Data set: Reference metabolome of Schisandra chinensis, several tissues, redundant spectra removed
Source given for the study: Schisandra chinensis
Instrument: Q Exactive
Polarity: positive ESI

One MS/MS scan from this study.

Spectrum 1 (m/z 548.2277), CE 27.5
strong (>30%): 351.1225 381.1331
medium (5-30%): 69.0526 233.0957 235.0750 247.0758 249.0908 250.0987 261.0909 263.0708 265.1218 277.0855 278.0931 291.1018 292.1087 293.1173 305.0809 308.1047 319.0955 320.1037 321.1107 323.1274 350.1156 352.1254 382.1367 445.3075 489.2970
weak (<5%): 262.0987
Ranked ion formulas (unconfirmed): C23H38N3O10S+, score 0.09.
